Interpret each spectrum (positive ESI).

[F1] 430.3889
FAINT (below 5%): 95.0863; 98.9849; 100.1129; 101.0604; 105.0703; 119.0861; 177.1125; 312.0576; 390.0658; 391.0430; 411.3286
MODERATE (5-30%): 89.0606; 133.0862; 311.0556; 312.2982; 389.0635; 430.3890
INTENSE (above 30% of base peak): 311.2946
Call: Tentatively bis(2-hydroxyethyl)-methyl-(2-octadecanoyloxyethyl)azanium, CCCCCCCCCCCCCCCCCC(=O)OCC[N+](C)(CCO)CCO or a related isomer (C25H52NO4, [M]+). (p = 0.56). Observed at 818 s.
Annotated peaks: 430.3890 C25H52NO4+ (precursor); 311.2946 C20H39O2+ loss of C5H13NO2; 105.0703 C8H9+; 100.1129 C6H14N+
Candidates, with the chance of each: bis(2-hydroxyethyl)-methyl-(2-octadecanoyloxyethyl)azanium, CCCCCCCCCCCCCCCCCC(=O)OCC[N+](C)(CCO)CCO as [M]+, p=0.56; 2-(2-prop-2-enoxyethoxy)ethyl octadecanoate, C=CCOCCOCCOC(=O)CCCCCCCCCCCCCCCCC as [M+NH4]+, p=0.04; 2-[2-[2-(methylamino)ethoxy]ethoxy]ethyl octadecanoate, CCCCCCCCCCCCCCCCCC(=O)OCCOCCOCCNC as [M+H]+, p=0.03; other, p=0.37

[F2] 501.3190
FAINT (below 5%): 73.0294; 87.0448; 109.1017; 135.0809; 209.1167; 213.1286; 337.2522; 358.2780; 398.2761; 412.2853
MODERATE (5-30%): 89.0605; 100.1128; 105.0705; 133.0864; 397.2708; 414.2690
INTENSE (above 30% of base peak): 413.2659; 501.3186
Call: Ion formula probably C28H46NaO6+. This ion alone may not settle the call. (p = 0.71). Observed at 815 s.
Annotated peaks: 501.3186 C28H46NaO6+ (precursor); 413.2659 C24H38NaO4+ loss of C4H8O2; 397.2708 C24H38NaO3+ loss of C4H8O3; 337.2522 C22H34NaO+ loss of C6H12O5; 135.0809 C9H11O+; 105.0705 C8H9+; 87.0448 C4H7O2+

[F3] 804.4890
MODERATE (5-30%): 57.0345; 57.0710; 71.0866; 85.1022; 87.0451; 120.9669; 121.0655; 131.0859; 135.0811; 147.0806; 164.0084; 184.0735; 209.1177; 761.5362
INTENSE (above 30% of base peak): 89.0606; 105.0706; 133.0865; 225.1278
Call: Ion formula probably C44H70NO12+. (p = 0.76). Observed at 825 s.
Annotated peaks: 225.1278 C16H17O+; 209.1177 C12H17O3+; 184.0735 C9H12O4+•; 147.0806 C10H11O+; 135.0811 C9H11O+; 131.0859 C10H11+; 121.0655 C8H9O+; 105.0706 C8H9+; 87.0451 C4H7O2+; 85.1022 C6H13+; 71.0866 C5H11+; 57.0710 C4H9+; 57.0345 C3H5O+

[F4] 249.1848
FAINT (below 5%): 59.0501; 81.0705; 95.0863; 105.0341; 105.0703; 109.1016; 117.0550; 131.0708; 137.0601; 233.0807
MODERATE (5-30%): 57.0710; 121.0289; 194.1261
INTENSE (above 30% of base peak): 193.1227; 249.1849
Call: [M+H]+ of C16H24O2, probably 3',5'-Bis(tert-butyl)-4'-hydroxyacetophenone, CC(=O)c1cc(C(C)(C)C)c(O)c(C(C)(C)C)c1. (p = 0.80). Observed at 821 s.
Annotated peaks: 249.1849 C16H25O2+ (precursor); 193.1227 C12H17O2+ (*c1cc(C(C)=O)cc(C(C)(C)C)c1O); 137.0601 C8H9O2+ loss of C8H16; 121.0289 C7H5O2+ loss of C9H20; 105.0703 C8H9+ loss of C8H16O2; 105.0341 C7H5O+ benzoyl; 59.0501 C3H7O+ loss of C13H18O; 57.0710 C4H9+ (*C(C)(C)C)
Candidates for C16H24O2 [M+H]+, with the chance of each: 3',5'-Bis(tert-butyl)-4'-hydroxyacetophenone, CC(=O)c1cc(C(C)(C)C)c(O)c(C(C)(C)C)c1, p=0.80; 1-(3,5-dibutyl-4-hydroxyphenyl)ethanone, CCCCc1cc(C(C)=O)cc(CCCC)c1O, p=0.04; other, p=0.16

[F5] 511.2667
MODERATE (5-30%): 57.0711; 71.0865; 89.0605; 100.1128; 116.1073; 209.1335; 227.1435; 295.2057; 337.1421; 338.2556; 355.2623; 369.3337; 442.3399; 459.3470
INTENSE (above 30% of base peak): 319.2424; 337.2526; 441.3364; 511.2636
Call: Ion formula probably C28H40NaO7+. (p = 0.65). Observed at 823 s.
Annotated peaks: 511.2636 C28H40NaO7+ (precursor); 355.2623 C22H36NaO2+ loss of C6H4O5; 337.1421 C19H22NaO4+ loss of C9H18O3; 319.2424 C24H31+ loss of C4H9NaO7; 295.2057 C21H27O+; 227.1435 C16H19O+; 209.1335 C16H17+; 71.0865 C5H11+

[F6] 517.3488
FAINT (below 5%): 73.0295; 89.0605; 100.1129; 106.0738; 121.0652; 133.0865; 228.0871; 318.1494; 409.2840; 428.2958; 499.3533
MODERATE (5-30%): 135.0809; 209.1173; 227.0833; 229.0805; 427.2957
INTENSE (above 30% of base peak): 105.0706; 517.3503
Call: [M+Na]+ of C29H50O6; probably CC(CCC(=O)OCCCCCO)C1CCC2C3C(O)CC4CC(O)CCC4(C)C3CC(O)C12C or a near isomer. Class: Steroids and steroid derivatives. This ion alone may not settle the call. (p = 0.80). Observed at 824 s.
Annotated peaks: 517.3503 C29H50NaO6+ (precursor); 209.1173 C12H17O3+; 135.0809 C9H11O+; 121.0652 C8H9O+; 105.0706 C8H9+

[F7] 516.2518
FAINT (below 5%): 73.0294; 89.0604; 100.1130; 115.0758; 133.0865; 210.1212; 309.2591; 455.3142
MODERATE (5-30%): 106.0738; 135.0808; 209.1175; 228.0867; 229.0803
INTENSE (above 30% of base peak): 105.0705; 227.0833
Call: Ion formula probably C29H39ClNO5+. (p = 0.65). Observed at 818 s.
Annotated peaks: 227.0833 C12H16ClO2+; 209.1175 C12H17O3+; 135.0808 C9H11O+; 105.0705 C8H9+

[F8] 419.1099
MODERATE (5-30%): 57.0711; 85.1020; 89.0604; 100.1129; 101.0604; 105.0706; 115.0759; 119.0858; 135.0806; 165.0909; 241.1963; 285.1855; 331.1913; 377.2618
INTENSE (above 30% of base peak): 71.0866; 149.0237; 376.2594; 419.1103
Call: Ion C22H20NaO7+, likely [M+Na]+ of C22H20O7; structure open. This ion alone may not settle the call. (p = 0.78). Observed at 823 s.
Annotated peaks: 419.1103 C22H20NaO7+ (precursor); 165.0909 C10H13O2+; 149.0237 C8H5O3+; 135.0806 C9H11O+; 119.0858 C9H11+; 115.0759 C6H11O2+; 105.0706 C8H9+; 101.0604 C5H9O2+; 89.0604 C4H9O2+; 85.1020 C6H13+; 71.0866 C5H11+

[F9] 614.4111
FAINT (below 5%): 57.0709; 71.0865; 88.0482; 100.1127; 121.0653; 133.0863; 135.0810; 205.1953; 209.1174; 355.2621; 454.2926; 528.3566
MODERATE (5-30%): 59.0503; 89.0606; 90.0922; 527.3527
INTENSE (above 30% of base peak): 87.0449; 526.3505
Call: Ion formula probably C29H60NO12+. (p = 0.64). Observed at 817 s.
Annotated peaks: 526.3505 C29H50O8+•; 89.0606 C4H9O2+; 87.0449 C4H7O2+; 59.0503 C3H7O+
Candidates for C29H56O12 [M+NH4]+, with the chance of each: CCCCCCCCC(=O)OCCOCCOCCOCCOCCOCCOCCOCCOCCOC(C)=O, p=0.18; other, p=0.82

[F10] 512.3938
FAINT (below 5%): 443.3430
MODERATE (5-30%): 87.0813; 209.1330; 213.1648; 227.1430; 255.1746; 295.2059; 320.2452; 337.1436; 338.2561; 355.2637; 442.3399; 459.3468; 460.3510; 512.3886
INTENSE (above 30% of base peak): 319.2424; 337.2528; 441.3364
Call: Ion formula C29H54NO6+; adduct and structure open. Observed at 823 s.

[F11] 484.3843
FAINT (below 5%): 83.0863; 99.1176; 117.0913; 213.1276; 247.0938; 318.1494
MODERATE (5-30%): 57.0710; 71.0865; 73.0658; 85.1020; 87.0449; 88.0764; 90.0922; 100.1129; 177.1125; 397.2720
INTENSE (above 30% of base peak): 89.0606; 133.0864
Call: Tentatively CCCCCCCCCCOCCOCCOCCOCCOCCOCCOCCO or a related isomer (C24H50O8, [M+NH4]+). Class: Organooxygen compounds. (p = 0.51). Observed at 823 s.
Annotated peaks: 177.1125 C8H17O4+; 133.0864 C6H13O3+; 89.0606 C4H9O2+; 87.0449 C4H7O2+; 85.1020 C6H13+; 83.0863 C6H11+; 73.0658 C4H9O+; 71.0865 C5H11+; 57.0710 C4H9+
Candidates for C24H50O8 [M+NH4]+, with the chance of each: CCCCCCCCCCOCCOCCOCCOCCOCCOCCOCCO, p=0.41; other, p=0.59

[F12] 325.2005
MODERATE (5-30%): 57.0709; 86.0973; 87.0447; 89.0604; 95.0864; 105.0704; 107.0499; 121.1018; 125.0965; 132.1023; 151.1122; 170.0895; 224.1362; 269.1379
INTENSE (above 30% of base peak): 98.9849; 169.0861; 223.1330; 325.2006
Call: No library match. Formula: undetermined. Mass differences fit C4H8 to 269.1379. Low-mass fragments fit 151.1122 C10H15O+, 132.1023 C6H14NO2+, 125.0965 C8H13O+, 121.1018 C9H13+, 107.0499 C7H7O+, 105.0704 C8H9+, 95.0864 C7H11+, 89.0604 C4H9O2+, 87.0447 C4H7O2+, 86.0973 C5H12N+. Possible markers: 86.0973 (leucine or isoleucine immonium). Observed at 817 s.

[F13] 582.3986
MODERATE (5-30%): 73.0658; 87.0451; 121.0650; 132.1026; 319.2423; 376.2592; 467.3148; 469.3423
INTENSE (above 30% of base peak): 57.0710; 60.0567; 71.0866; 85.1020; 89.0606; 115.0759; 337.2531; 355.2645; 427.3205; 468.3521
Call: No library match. Formula: undetermined. Low-mass fragments fit 132.1026 C6H14NO2+, 121.0650 C8H9O+, 115.0759 C6H11O2+, 89.0606 C4H9O2+, 87.0451 C4H7O2+, 85.1020 C6H13+, 73.0658 C4H9O+. Possible markers: 89.0606 (polyethylene glycol unit). Observed at 819 s.

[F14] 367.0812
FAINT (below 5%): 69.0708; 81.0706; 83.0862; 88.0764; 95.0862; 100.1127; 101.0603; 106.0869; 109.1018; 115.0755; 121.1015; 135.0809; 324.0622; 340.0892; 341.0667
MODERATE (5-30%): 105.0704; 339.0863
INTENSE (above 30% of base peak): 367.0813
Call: Ion formula probably C20H15O7+. Observed at 824 s.

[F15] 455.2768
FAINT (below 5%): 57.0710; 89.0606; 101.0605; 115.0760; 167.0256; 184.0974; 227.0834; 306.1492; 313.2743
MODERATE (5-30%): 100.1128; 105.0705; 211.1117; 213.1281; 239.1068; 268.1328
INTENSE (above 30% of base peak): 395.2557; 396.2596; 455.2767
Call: Ion C26H40NaO5+, likely [M+Na]+ of C26H40O5; structure open. (p = 0.77). Observed at 818 s.
Annotated peaks: 455.2767 C26H40NaO5+ (precursor); 395.2557 C24H36NaO3+ loss of C2H4O2; 239.1068 C16H15O2+; 213.1281 C15H17O+; 211.1117 C15H15O+; 105.0705 C8H9+; 101.0605 C5H9O2+

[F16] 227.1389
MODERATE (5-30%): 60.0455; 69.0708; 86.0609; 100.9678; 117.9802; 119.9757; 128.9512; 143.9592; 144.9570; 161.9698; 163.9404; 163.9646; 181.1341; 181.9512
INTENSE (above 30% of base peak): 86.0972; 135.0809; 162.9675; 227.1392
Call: Ion C11H19N2O3+, likely [M+H]+ of C11H18N2O3; structure open. Observed at 816 s.

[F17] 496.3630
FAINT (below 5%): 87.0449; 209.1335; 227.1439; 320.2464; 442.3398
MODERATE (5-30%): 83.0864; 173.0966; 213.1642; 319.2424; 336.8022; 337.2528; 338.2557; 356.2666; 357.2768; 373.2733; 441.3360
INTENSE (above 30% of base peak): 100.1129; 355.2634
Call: Ion formula probably C28H50NO6+. Some main peaks are unassigned, so the spectrum may be mixed. Observed at 825 s.

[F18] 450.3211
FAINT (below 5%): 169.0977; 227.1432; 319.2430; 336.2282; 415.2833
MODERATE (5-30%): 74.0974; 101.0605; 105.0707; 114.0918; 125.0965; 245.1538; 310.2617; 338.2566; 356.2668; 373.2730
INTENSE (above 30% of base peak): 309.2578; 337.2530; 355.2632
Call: Tentatively CC(=O)OC1CCC2(C)C(CCC3C2CC(=O)C2(C)C(C(C)CCC(=O)O)CCC32)C1 (C26H40O5, [M+NH4]+). Class: Steroids and steroid derivatives. (p = 0.55). Observed at 817 s.
Annotated peaks: 373.2730 C24H37O3+ loss of C2H7NO2; 355.2632 C24H35O2+ loss of C2H9NO3; 337.2530 C24H33O+ loss of C2H11NO4; 319.2430 C24H31+ loss of C2H13NO5; 309.2578 C23H33+ loss of C3H11NO5; 245.1538 C16H21O2+; 227.1432 C16H19O+; 125.0965 C8H13O+; 105.0707 C8H9+; 101.0605 C5H9O2+
Candidates for C26H40O5 [M+NH4]+, with the chance of each: CC(=O)OC1CCC2(C)C(CCC3C2CC(=O)C2(C)C(C(C)CCC(=O)O)CCC32)C1, p=0.55; CC(=O)OC1CCC2(C)C(CC(=O)C3C2CCC2(C)C(C(C)CCC(=O)O)CCC32)C1, p=0.03; other, p=0.42

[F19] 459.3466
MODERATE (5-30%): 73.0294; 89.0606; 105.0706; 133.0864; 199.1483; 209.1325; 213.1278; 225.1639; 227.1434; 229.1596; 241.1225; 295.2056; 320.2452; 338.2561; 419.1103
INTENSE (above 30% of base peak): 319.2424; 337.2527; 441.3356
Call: Ion formula probably C29H47O4+. Class: Steroids and steroid derivatives. (p = 0.87). Observed at 824 s.
Annotated peaks: 441.3356 C29H45O3+ loss of H2O; 241.1225 C16H17O2+; 229.1596 C16H21O+; 227.1434 C16H19O+; 225.1639 C17H21+; 213.1278 C15H17O+; 209.1325 C16H17+; 199.1483 C15H19+; 105.0706 C8H9+; 73.0294 C3H5O2+

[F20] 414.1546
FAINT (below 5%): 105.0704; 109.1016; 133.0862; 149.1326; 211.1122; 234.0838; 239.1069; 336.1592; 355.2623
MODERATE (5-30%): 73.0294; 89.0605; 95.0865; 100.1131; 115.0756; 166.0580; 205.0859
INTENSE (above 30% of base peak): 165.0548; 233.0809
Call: Tentatively CC=CC1=CC2=CC(=O)C(C)(OC(=O)c3c(C)cc(O)cc3OC)C(=O)C2=CO1 or a related isomer (C22H20O7, [M+NH4]+). (p = 0.50). Observed at 823 s.
Annotated peaks: 233.0809 C13H13O4+ loss of C9H11NO3; 205.0859 C12H13O3+; 165.0548 C9H9O3+; 115.0756 C6H11O2+; 95.0865 C7H11+; 89.0605 C4H9O2+; 73.0294 C3H5O2+

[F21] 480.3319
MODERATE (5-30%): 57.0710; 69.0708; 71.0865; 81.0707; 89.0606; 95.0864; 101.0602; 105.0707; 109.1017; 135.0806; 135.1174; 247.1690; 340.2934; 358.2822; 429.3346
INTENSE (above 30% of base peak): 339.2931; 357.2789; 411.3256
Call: Ion formula probably C27H46NO6+. (p = 0.59). Observed at 817 s.
Annotated peaks: 357.2789 C24H37O2+ loss of C3H9NO4; 339.2931 C24H37N+•; 247.1690 C16H23O2+; 135.1174 C10H15+; 135.0806 C9H11O+; 109.1017 C8H13+; 105.0707 C8H9+; 101.0602 C5H9O2+; 95.0864 C7H11+; 81.0707 C6H9+; 71.0865 C5H11+; 69.0708 C5H9+; 57.0710 C4H9+

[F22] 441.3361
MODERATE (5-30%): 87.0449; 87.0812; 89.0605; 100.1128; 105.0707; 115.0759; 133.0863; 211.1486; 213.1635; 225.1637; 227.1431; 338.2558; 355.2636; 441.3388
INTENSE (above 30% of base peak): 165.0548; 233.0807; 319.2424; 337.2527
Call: Ion formula probably C29H45O3+. (p = 0.87). Observed at 824 s.
Annotated peaks: 441.3388 C29H45O3+ (precursor); 355.2636 C24H35O2+ loss of C5H10O; 337.2527 C24H33O+ loss of C5H12O2; 227.1431 C16H19O+; 225.1637 C17H21+; 213.1635 C16H21+; 211.1486 C16H19+; 165.0548 C9H9O3+; 115.0759 C6H11O2+; 105.0707 C8H9+; 87.0812 C5H11O+; 87.0449 C4H7O2+
Candidates for C29H48O5 [M+H-2H2O]+, with the chance of each: CC(CCC(=O)OCCCCCO)C1CCC2C3CCC4CC(=O)CCC4(C)C3CC(O)C12C, p=0.30; other, p=0.70

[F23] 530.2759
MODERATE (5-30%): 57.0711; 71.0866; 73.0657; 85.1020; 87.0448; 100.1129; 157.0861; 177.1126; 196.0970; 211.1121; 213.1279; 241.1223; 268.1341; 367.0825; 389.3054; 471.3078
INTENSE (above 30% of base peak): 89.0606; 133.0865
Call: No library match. Tentative formulas, best first: C29H40NO8+ (score 0.23, explains 78%). Low-mass fragments fit 133.0865 C6H13O3+, 100.1129 C6H14N+, 89.0606 C4H9O2+, 87.0448 C4H7O2+, 85.1020 C6H13+, 73.0657 C4H9O+. Possible markers: 133.0865 (polyethylene glycol unit), 89.0606 (polyethylene glycol unit). Observed at 819 s.

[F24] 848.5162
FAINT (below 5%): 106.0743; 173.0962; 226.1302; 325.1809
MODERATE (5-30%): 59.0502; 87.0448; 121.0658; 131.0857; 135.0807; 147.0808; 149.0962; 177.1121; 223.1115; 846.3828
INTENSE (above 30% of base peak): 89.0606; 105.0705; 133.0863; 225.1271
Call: Ion C46H74NO13+, likely [M+NH4]+ of C46H70O13; structure open. (p = 0.71). Observed at 816 s.
Annotated peaks: 325.1809 C21H25O3+; 225.1271 C16H17O+; 223.1115 C16H15O+; 173.0962 C12H13O+; 149.0962 C10H13O+; 147.0808 C10H11O+; 135.0807 C9H11O+; 131.0857 C10H11+; 121.0658 C8H9O+; 105.0705 C8H9+; 87.0448 C4H7O2+; 59.0502 C3H7O+
Candidates for C46H70O13 [M+NH4]+, with the chance of each: CC(OCCOCCOCCOCCOCCOCCOCCOCCOCCOCCOCCOCCOc1ccc(C(C)c2ccccc2)cc1)c1ccccc1 (in silico), p=0.11; other, p=0.89

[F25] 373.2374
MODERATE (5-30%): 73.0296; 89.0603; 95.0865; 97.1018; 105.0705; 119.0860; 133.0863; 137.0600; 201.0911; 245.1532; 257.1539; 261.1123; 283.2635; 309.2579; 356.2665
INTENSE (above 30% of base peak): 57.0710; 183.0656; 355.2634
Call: Ion formula probably C23H33O4+. This ion alone may not settle the call. (p = 0.62). Observed at 821 s.
Annotated peaks: 261.1123 C15H17O4+ loss of C8H16; 257.1539 C17H21O2+ loss of C6H12O2; 245.1532 C16H21O2+ loss of C7H12O2; 201.0911 C13H13O2+ loss of C10H20O2; 183.0656 C9H11O4+ loss of C14H22; 137.0600 C8H9O2+; 119.0860 C9H11+; 105.0705 C8H9+; 97.1018 C7H13+; 95.0865 C7H11+; 73.0296 C3H5O2+; 57.0710 C4H9+

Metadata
Organism: Fusarium fujikuroi
Instrument: Q Exactive
Study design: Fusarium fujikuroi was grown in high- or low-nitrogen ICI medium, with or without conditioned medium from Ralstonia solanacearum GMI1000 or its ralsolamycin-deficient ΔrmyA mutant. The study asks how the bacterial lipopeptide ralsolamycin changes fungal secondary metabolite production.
Sample metadata: treatment: conditioned medium of R. solanacearum GMI1000 (ralsolamycin producer); material: culture extract; medium: low-nitrogen ICI medium (6 mM NH4NO3)
Dataset: Fusarium
MassIVE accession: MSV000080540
